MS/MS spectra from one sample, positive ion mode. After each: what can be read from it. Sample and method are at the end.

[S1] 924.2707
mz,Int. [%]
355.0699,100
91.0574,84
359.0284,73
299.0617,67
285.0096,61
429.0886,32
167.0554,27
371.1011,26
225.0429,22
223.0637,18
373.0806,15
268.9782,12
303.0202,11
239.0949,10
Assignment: Likely siloxane background ion. Retention time: 686 s.

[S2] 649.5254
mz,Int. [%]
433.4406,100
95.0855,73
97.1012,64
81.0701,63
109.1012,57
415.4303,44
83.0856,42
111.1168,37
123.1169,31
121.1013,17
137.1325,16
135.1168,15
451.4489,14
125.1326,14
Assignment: The ion is C36H73O9+. Likely class: Fatty Acyls. Retention time: 686 s.
Fragment ions: 137.1325: C10H17+; 135.1168: C10H15+; 125.1326: C9H17+; 123.1169: C9H15+; 111.1168: C8H15+; 109.1012: C8H13+; 97.1012: C7H13+; 95.0855: C7H11+; 83.0856: C6H11+; 81.0701: C6H9+

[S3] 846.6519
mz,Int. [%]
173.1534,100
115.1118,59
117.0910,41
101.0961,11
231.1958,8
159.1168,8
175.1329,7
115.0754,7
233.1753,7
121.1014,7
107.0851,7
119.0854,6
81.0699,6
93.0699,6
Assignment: Ion C43H92NO14+, likely [M+NH4]+ of C43H88O14; structure open. Retention time: 689 s.
Ranked candidates for C43H88O14 [M+NH4]+: CCCCOCC(C)OCC(C)OCC(C)OCC(C)OCC(C)OCC(C)OCC(C)OCC(C)OCC(C)OCC(C)OCC(C)OCC(C)OCC(C)O (in silico): 17%; CCCCOC(C)COC(C)COC(C)COC(C)COC(C)COC(C)COC(C)COC(C)COC(C)COC(C)COC(C)COC(C)COC(C)CO: 9%; something else: 74%
Fragment ions: 233.1753: C12H25O4+; 231.1958: C13H27O3+; 175.1329: C9H19O3+; 173.1534: C10H21O2+; 159.1168: C12H15+; 119.0854: C9H11+; 117.0910: C6H13O2+; 115.1118: C7H15O+; 115.0754: C6H11O2+; 107.0851: C8H11+; 101.0961: C6H13O+; 93.0699: C7H9+; 81.0699: C6H9+

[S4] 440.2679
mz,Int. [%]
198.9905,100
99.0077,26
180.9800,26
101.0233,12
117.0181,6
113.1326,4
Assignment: Tentatively Docusate, CCCCC(CC)COC(=O)CC(C(=O)OCC(CC)CCCC)S(=O)(=O)O (C20H38O7S, [M+NH4]+). Retention time: 691 s.
Ranked candidates for C20H38O7S [M+NH4]+: Docusate, CCCCC(CC)COC(=O)CC(C(=O)OCC(CC)CCCC)S(=O)(=O)O: 65%; 1,4-di(octan-3-yloxy)-1,4-dioxobutane-2-sulfonic acid, CCCCCC(CC)OC(=O)CC(C(=O)OC(CC)CCCCC)S(=O)(=O)O: 4%; 1,4-dioctoxy-1,4-dioxobutane-2-sulfonic acid, CCCCCCCCOC(=O)CC(C(=O)OCCCCCCCC)S(=O)(=O)O: 3%; something else: 28%
Fragment ions: 198.9905: C4H7O7S+; 180.9800: C4H5O6S+; 117.0181: C4H5O4+; 113.1326: C8H17+; 101.0233: C4H5O3+; 99.0077: C4H3O3+

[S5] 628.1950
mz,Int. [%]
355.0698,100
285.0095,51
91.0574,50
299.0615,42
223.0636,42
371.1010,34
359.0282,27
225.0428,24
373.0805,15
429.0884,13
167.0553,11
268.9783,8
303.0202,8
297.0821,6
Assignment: Likely siloxane background ion. Retention time: 693 s.

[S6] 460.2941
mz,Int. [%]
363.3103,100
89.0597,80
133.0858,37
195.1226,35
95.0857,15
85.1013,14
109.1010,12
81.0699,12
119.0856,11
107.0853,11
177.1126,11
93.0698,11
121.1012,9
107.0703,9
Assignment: [M+NH4]+ of C20H42O8S; a weak lead is CCCCCCCCCCCCOCCOCCOCCOCCOS(=O)(=O)O or something close to it. Retention time: 695 s.
Ranked candidates for C20H42O8S [M+NH4]+: CCCCCCCCCCCCOCCOCCOCCOCCOS(=O)(=O)O: 50%; something else: 50%
Fragment ions: 363.3103: C20H43O5+ loss of H3NO3S; 195.1226: C8H19O5+; 177.1126: C8H17O4+; 133.0858: C6H13O3+; 119.0856: C9H11+; 109.1010: C8H13+; 107.0853: C8H11+; 107.0703: C4H11O3+; 95.0857: C7H11+; 93.0698: C7H9+; 89.0597: C4H9O2+; 85.1013: C6H13+; 81.0699: C6H9+

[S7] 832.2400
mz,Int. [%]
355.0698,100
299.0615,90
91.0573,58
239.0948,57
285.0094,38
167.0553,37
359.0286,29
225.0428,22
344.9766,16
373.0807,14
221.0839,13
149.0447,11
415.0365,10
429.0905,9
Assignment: Likely siloxane background ion. Retention time: 698 s.

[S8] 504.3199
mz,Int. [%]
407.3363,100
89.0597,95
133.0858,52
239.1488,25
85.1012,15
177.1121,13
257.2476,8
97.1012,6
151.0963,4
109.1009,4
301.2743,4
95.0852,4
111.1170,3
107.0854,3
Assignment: [M+NH4]+ of C22H46O9S; probably C12-alkyl-5-ethoxy-sulfate, CCCCCCCCCCCCOCCOCCOCCOCCOCCOS(=O)(=O)O or a near isomer. Retention time: 699 s.
Ranked candidates for C22H46O9S [M+NH4]+: C12-alkyl-5-ethoxy-sulfate, CCCCCCCCCCCCOCCOCCOCCOCCOCCOS(=O)(=O)O: 74%; something else: 26%
Fragment ions: 407.3363: C22H47O6+ loss of H3NO3S; 257.2476: C16H33O2+; 239.1488: C10H23O6+; 177.1121: C8H17O4+; 151.0963: C6H15O4+; 133.0858: C6H13O3+; 97.1012: C7H13+; 89.0597: C4H9O2+; 85.1012: C6H13+

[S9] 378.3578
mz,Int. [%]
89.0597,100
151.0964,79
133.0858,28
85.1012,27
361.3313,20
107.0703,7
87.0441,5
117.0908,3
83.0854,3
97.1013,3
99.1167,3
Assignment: [M+NH4]+ of C21H44O4; a weak lead is 2-[2-(2-pentadecoxyethoxy)ethoxy]ethanol, CCCCCCCCCCCCCCCOCCOCCOCCO or something close to it. Likely class: Organooxygen compounds. Retention time: 699 s.
Ranked candidates for C21H44O4 [M+NH4]+: 2-[2-(2-pentadecoxyethoxy)ethoxy]ethanol, CCCCCCCCCCCCCCCOCCOCCOCCO: 66%; something else: 34%
Fragment ions: 361.3313: C21H45O4+ loss of NH3; 151.0964: C6H15O4+; 107.0703: C4H11O3+; 87.0441: C4H7O2+; 85.1012: C6H13+

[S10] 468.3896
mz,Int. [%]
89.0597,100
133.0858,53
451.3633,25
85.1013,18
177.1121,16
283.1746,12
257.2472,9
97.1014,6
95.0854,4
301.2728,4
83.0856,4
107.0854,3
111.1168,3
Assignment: Ion C24H54NO7+, likely [M+NH4]+ of C24H50O7; structure open. Likely class: Organooxygen compounds. Retention time: 699 s.
Ranked candidates for C24H50O7 [M+NH4]+: Hexaethylene glycol monododecyl ether, CCCCCCCCCCCCOCCOCCOCCOCCOCCOCCO: 20%; CCCCCCCCCCC(C)OCCOCCOCCOCCOCCOCCO (in silico): 5%; something else: 75%
Fragment ions: 451.3633: C24H51O7+ loss of NH3; 283.1746: C12H27O7+; 257.2472: C16H33O2+; 97.1014: C7H13+; 85.1013: C6H13+

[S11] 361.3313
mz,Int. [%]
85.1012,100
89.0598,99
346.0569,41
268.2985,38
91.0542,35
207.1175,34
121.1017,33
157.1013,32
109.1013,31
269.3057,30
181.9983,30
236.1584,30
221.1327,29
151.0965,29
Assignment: Ion formula probably C21H45O4+. Retention time: 700 s.
Ranked candidates for C21H44O4 [M+H]+: 2-[2-(2-pentadecoxyethoxy)ethoxy]ethanol, CCCCCCCCCCCCCCCOCCOCCOCCO: 17%; 2-[2-[2-(2-methyltetradecan-3-yloxy)ethoxy]ethoxy]ethanol, CCCCCCCCCCCC(OCCOCCOCCO)C(C)C: 5%; 1-hydroperoxyperoxy-12,12-dipropylpentadecane, CCCC(CCC)(CCC)CCCCCCCCCCCOOOO: 3%; something else: 75%
Fragment ions: 151.0965: C6H15O4+; 109.1013: C8H13+; 91.0542: C7H7+; 85.1012: C6H13+

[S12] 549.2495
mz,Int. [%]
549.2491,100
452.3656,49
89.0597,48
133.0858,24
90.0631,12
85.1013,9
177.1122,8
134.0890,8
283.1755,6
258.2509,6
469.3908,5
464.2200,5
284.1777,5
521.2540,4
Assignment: Ion C33H33N4O4+, likely [M+H]+ of C33H32N4O4; structure open. Likely class: Tetrapyrroles and derivatives. This scan alone may not settle the call. Retention time: 700 s.
Ranked candidates for C33H32N4O4 [M+H]+: C=Cc1c(C)c2cc3nc4c5c6nc(cc7[nH]c(cc1[nH]2)c(C)c7CC)C(C)=C6C(=O)OC5(O)C(=O)CCC4C3C: 15%; C=Cc1c(C)c2cc3nc(c4c5[nH]c(cc6nc(cc1[nH]2)C(C)=C6CC)c(C)c5C(=O)OC4=O)C(CCC=O)C3C (in silico): 6%; something else: 79%
Fragment ions: 549.2491: precursor; 521.2540: C32H33N4O3+ loss of CO; 283.1755: C13H23N4O3+; 85.1013: C6H13+

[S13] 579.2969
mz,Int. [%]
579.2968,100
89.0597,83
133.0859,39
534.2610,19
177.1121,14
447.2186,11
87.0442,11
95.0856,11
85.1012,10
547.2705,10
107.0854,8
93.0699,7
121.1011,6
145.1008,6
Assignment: Losses from the precursor: CH4O to 547.2705. Fragments with one fitting formula: 145.1008 C11H13+, 133.0859 C6H13O3+, 107.0854 C8H11+, 95.0856 C7H11+, 93.0699 C7H9+, 89.0597 C4H9O2+, 87.0442 C4H7O2+, 85.1012 C6H13+. Often a marker: 133.0859 (polyethylene glycol unit), 89.0597 (polyethylene glycol unit); isomers are possible. No confident formula. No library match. Retention time: 701 s.

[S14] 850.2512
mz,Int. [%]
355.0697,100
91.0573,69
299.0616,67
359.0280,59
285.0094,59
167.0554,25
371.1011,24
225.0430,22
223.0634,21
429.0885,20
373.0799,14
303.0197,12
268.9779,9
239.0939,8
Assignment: Likely siloxane background ion. Retention time: 703 s.

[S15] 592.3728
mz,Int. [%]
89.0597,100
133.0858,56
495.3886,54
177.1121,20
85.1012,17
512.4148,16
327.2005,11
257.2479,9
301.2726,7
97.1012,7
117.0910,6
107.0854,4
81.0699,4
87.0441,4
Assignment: [M+NH4]+ of C26H54O11S; a weak lead is CCCCCCCCCCCCOCCOCCOCCOCCOCCOCCOCCOS(=O)(=O)O or something close to it. Retention time: 704 s.
Ranked candidates for C26H54O11S [M+NH4]+: CCCCCCCCCCCCOCCOCCOCCOCCOCCOCCOCCOS(=O)(=O)O: 56%; something else: 44%
Fragment ions: 495.3886: C26H55O8+ loss of H3NO3S; 327.2005: C14H31O8+; 257.2479: C16H33O2+; 177.1121: C8H17O4+; 133.0858: C6H13O3+; 117.0910: C6H13O2+; 107.0854: C8H11+; 97.1012: C7H13+; 89.0597: C4H9O2+; 87.0441: C4H7O2+; 85.1012: C6H13+; 81.0699: C6H9+

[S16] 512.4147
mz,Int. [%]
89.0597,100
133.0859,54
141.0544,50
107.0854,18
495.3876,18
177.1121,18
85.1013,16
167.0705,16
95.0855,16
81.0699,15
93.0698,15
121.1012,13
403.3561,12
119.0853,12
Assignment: [M+NH4]+ of C26H54O8; a weak lead is Dodecylheptaglycol, CCCCCCCCCCCCOCCOCCOCCOCCOCCOCCOCCO or something close to it. This scan alone may not settle the call. Retention time: 704 s.
Ranked candidates for C26H54O8 [M+NH4]+: Dodecylheptaglycol, CCCCCCCCCCCCOCCOCCOCCOCCOCCOCCOCCO: 59%; something else: 41%
Fragment ions: 495.3876: C26H55O8+ loss of NH3; 177.1121: C8H17O4+; 167.0705: C9H11O3+; 141.0544: C7H9O3+; 133.0859: C6H13O3+; 119.0853: C9H11+; 107.0854: C8H11+; 95.0855: C7H11+; 93.0698: C7H9+; 89.0597: C4H9O2+; 85.1013: C6H13+; 81.0699: C6H9+

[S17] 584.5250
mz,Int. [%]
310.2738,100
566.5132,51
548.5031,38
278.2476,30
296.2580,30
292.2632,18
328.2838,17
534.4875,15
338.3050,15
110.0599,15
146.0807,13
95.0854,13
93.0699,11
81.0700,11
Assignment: Probably Cer 35:1;O4, C35H69NO5, as [M+H]+. Retention time: 705 s.
Fragment ions: 566.5132: C35H68NO4+ loss of H2O; 548.5031: C35H66NO3+ loss of 2 H2O; 534.4875: C34H64NO3+ loss of CH6O2; 338.3050: C21H40NO2+; 328.2838: C19H38NO3+; 310.2738: C19H36NO2+; 296.2580: C18H34NO2+; 292.2632: C19H34NO+; 278.2476: C18H32NO+; 146.0807: C6H12NO3+; 110.0599: C6H8NO+; 95.0854: C7H11+; 93.0699: C7H9+; 81.0700: C6H9+

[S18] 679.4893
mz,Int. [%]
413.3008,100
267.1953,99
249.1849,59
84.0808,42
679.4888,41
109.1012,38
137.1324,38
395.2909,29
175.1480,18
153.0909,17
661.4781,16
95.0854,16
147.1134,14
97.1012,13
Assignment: Ion formula probably C38H67N2O8+. Retention time: 706 s.
Fragment ions: 679.4888: precursor; 661.4781: C38H65N2O7+ loss of H2O; 413.3008: C22H41N2O5+; 395.2909: C22H39N2O4+; 267.1953: C16H27O3+; 249.1849: C16H25O2+; 175.1480: C13H19+; 153.0909: C9H13O2+; 147.1134: C6H15N2O2+; 137.1324: C10H17+; 109.1012: C8H13+; 97.1012: C7H13+; 95.0854: C7H11+; 84.0808: C5H10N+

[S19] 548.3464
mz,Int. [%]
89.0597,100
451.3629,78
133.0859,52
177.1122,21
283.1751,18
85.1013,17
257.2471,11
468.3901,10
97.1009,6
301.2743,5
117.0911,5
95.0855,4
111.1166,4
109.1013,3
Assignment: [M+NH4]+ of C24H50O10S; a weak lead is CCCCCCCCCCCCOCCOCCOCCOCCOCCOCCOS(=O)(=O)O or something close to it. Retention time: 706 s.
Ranked candidates for C24H50O10S [M+NH4]+: CCCCCCCCCCCCOCCOCCOCCOCCOCCOCCOS(=O)(=O)O: 69%; something else: 31%
Fragment ions: 451.3629: C24H51O7+ loss of H3NO3S; 301.2743: C18H37O3+; 283.1751: C12H27O7+; 257.2471: C16H33O2+; 177.1122: C8H17O4+; 133.0859: C6H13O3+; 117.0911: C6H13O2+; 97.1009: C7H13+; 95.0855: C7H11+; 89.0597: C4H9O2+; 85.1013: C6H13+

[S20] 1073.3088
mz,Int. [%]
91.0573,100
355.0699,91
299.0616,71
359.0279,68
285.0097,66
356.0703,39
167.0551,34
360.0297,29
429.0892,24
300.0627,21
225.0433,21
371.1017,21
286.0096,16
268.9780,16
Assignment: Likely siloxane background ion. Retention time: 707 s.

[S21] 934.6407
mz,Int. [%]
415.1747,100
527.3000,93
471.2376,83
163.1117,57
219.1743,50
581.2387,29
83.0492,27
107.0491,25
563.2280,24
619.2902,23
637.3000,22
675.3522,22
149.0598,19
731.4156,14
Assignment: [M+NH4]+ of C56H84O10, probably CC(C)(C)c1cc(CCC(=O)OCC(CO)(COC(=O)CCc2cc(C(C)(C)C)c(O)c(C(C)(C)C)c2)COC(=O)CCc2cc(C(C)(C)C)c(O)c(C(C)(C)C)c2)cc(C(C)(C)C)c1O. Retention time: 712 s.
Ranked candidates for C56H84O10 [M+NH4]+: CC(C)(C)c1cc(CCC(=O)OCC(CO)(COC(=O)CCc2cc(C(C)(C)C)c(O)c(C(C)(C)C)c2)COC(=O)CCc2cc(C(C)(C)C)c(O)c(C(C)(C)C)c2)cc(C(C)(C)C)c1O: 75%; something else: 25%
Fragment ions: 637.3000: C36H45O10+; 581.2387: C32H37O10+; 527.3000: C31H43O7+; 471.2376: C27H35O7+; 415.1747: C23H27O7+; 219.1743: C15H23O+ from *Cc1cc(C(C)(C)C)c(O)c(C(C)(C)C)c1; 163.1117: C11H15O+; 149.0598: C9H9O2+; 107.0491: C7H7O+ hydroxybenzyl; 83.0492: C5H7O+

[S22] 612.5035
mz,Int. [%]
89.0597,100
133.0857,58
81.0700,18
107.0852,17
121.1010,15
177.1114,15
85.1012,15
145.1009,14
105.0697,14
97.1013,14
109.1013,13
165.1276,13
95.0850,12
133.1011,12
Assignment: Ion C32H70NO9+, likely [M+NH4]+ of C32H66O9; structure open. This scan alone may not settle the call. Retention time: 713 s.
Ranked candidates for C32H66O9 [M+NH4]+: CCCCCCCCCCCCCCCCOCCOCCOCCOCCOCCOCCOCCOCCO: 43%; something else: 57%
Fragment ions: 165.1276: C11H17O+; 145.1009: C11H13+; 133.1011: C10H13+; 109.1013: C8H13+; 107.0852: C8H11+; 105.0697: C8H9+; 97.1013: C7H13+; 95.0850: C7H11+; 85.1012: C6H13+; 81.0700: C6H9+

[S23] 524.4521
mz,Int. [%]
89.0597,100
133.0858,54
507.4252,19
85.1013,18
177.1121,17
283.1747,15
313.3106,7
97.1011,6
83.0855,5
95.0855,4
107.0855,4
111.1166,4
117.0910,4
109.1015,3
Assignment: [M+NH4]+ of C28H58O7; a weak lead is CCCCCCCCCCCCCCCCOCCOCCOCCOCCOCCOCCO or something close to it. Retention time: 713 s.
Ranked candidates for C28H58O7 [M+NH4]+: CCCCCCCCCCCCCCCCOCCOCCOCCOCCOCCOCCO: 56%; something else: 44%
Fragment ions: 507.4252: C28H59O7+ loss of NH3; 283.1747: C12H27O7+; 97.1011: C7H13+; 85.1013: C6H13+; 83.0855: C6H11+

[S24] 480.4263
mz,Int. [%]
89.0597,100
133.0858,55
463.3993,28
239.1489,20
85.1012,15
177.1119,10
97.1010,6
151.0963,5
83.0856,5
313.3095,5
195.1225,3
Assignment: [M+NH4]+ of C26H54O6; a weak lead is 2-[2-[2-[2-(2-hexadecoxyethoxy)ethoxy]ethoxy]ethoxy]ethanol, CCCCCCCCCCCCCCCCOCCOCCOCCOCCOCCO or something close to it. Likely class: Organooxygen compounds. Retention time: 714 s.
Ranked candidates for C26H54O6 [M+NH4]+: 2-[2-[2-[2-(2-hexadecoxyethoxy)ethoxy]ethoxy]ethoxy]ethanol, CCCCCCCCCCCCCCCCOCCOCCOCCOCCOCCO: 69%; something else: 31%
Fragment ions: 463.3993: C26H55O6+ loss of NH3; 239.1489: C10H23O6+; 151.0963: C6H15O4+; 97.1010: C7H13+; 85.1012: C6H13+; 83.0856: C6H11+

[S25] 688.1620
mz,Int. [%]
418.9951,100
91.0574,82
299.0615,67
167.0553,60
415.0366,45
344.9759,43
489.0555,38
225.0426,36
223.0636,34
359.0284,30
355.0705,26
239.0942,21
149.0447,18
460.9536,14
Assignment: Likely siloxane background ion. Retention time: 715 s.

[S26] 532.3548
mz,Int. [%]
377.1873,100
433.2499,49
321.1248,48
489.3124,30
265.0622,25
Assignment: Tentative formulas, best first: C31H51NO4P+ (100% of fragment height). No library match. Retention time: 718 s.

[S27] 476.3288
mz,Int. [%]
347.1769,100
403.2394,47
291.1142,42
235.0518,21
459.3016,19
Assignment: Tentatively bis(2,4-ditert-butylphenyl) hydrogen phosphite, CC(C)(C)c1ccc(OP(O)Oc2ccc(C(C)(C)C)cc2C(C)(C)C)c(C(C)(C)C)c1 (C28H43O3P, [M+NH4]+). Likely class: Benzene and substituted derivatives. Retention time: 718 s.
Ranked candidates for C28H43O3P [M+NH4]+: bis(2,4-ditert-butylphenyl) hydrogen phosphite, CC(C)(C)c1ccc(OP(O)Oc2ccc(C(C)(C)C)cc2C(C)(C)C)c(C(C)(C)C)c1: 56%; something else: 44%
Fragment ions: 459.3016: C28H44O3P+ loss of NH3; 403.2394: C24H36O3P+ loss of C4H11N; 347.1769: C20H28O3P+; 291.1142: C16H20O3P+; 235.0518: C12H12O3P+

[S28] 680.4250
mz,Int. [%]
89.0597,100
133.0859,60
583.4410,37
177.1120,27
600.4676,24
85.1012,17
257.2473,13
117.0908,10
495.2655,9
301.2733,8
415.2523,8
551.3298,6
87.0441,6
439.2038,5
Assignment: [M+NH4]+ of C30H62O13S; a weak lead is CCCCCCCCCCCCOCCOCCOCCOCCOCCOCCOCCOCCOCCOS(=O)(=O)O or something close to it. Retention time: 718 s.
Ranked candidates for C30H62O13S [M+NH4]+: CCCCCCCCCCCCOCCOCCOCCOCCOCCOCCOCCOCCOCCOS(=O)(=O)O: 58%; something else: 42%
Fragment ions: 583.4410: C30H63O10+ loss of H3NO3S; 415.2523: C18H39O10+; 301.2733: C18H37O3+; 257.2473: C16H33O2+; 177.1120: C8H17O4+; 133.0859: C6H13O3+; 117.0908: C6H13O2+; 89.0597: C4H9O2+; 87.0441: C4H7O2+; 85.1012: C6H13+

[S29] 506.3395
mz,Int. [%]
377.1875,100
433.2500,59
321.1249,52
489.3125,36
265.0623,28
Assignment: Tentatively bis(2,4-ditert-butylphenyl) methyl phosphate, COP(=O)(Oc1ccc(C(C)(C)C)cc1C(C)(C)C)Oc1ccc(C(C)(C)C)cc1C(C)(C)C (C29H45O4P, [M+NH4]+). Retention time: 719 s.
Ranked candidates for C29H45O4P [M+NH4]+: bis(2,4-ditert-butylphenyl) methyl phosphate, COP(=O)(Oc1ccc(C(C)(C)C)cc1C(C)(C)C)Oc1ccc(C(C)(C)C)cc1C(C)(C)C: 64%; something else: 36%
Fragment ions: 489.3125: C29H46O4P+ loss of NH3; 433.2500: C25H38O4P+ loss of C4H11N; 377.1875: C21H30O4P+; 321.1249: C17H22O4P+; 265.0623: C13H14O4P+

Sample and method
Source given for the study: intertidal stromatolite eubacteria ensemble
Instrument: Q Exactive
Sample metadata: site: S10; material: pool water (dissolved organic matter); extract: methanol (100%); method: C18 reverse phase, positive ESI, Q Exactive; setting: stromatolite barrage pool
Dataset: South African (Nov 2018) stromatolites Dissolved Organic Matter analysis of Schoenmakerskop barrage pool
